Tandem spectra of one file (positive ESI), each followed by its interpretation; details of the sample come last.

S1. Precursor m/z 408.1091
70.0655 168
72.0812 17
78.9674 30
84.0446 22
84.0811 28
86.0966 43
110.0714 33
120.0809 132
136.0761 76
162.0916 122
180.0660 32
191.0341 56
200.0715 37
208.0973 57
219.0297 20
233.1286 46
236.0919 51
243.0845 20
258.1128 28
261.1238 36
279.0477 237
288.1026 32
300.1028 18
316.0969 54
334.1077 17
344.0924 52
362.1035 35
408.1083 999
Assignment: Neutral losses: CH2O2 to 362.1035, CH2O2 + H2O to 344.0924. Tentative formulas, best first: C15H18N7O5S+ (score 0.64, explains 96%); C17H23NNaO7S+ (score 0.19, explains 85%). If right, neutral C15H17N7O5S, [M+H]+. Assuming C15H18N7O5S+: fragment formulas: 362.1035 C14H16N7O3S+, 344.0924 C14H14N7O2S+, 334.1077 C13H16N7O2S+, 279.0477 C9H7N6O5+, 243.0845 C7H11N6O4+, 162.0916 C10H12NO+, 136.0761 C8H10NO+, 120.0809 C8H10N+, 110.0714 C5H8N3+, 86.0966 C5H12N+, 84.0811 C5H10N+, 84.0446 C4H6NO+, 72.0812 C4H10N+, 70.0655 C4H8N+. RT = 221 s

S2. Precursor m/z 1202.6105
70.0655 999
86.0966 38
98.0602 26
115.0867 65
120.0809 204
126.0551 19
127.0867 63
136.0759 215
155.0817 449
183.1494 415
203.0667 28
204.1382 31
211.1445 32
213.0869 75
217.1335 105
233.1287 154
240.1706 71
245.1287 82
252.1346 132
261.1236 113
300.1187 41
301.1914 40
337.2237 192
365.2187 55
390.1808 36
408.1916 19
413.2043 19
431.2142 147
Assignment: Fragments with one fitting formula: 155.0817 C7H11N2O2+, 136.0759 C8H10NO+, 127.0867 C6H11N2O+, 120.0809 C8H10N+, 115.0867 C5H11N2O+, 70.0655 C4H8N+. RT = 226 s

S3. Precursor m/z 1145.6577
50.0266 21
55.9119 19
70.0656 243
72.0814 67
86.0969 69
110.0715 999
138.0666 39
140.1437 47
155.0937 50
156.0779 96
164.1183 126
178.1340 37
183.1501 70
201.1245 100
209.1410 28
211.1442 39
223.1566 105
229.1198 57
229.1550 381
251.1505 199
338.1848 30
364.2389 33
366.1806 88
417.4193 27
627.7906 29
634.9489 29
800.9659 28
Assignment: Fragments with one fitting formula: 164.1183 C9H14N3+, 110.0715 C5H8N3+, 86.0969 C5H12N+, 72.0814 C4H10N+, 70.0656 C4H8N+. RT = 237 s

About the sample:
Organism listed for the study: Bacteria
MS platform: Q Exactive
Run details: strain: JB182; treatment: iron added
Title: Cheese culture extracts 20190516
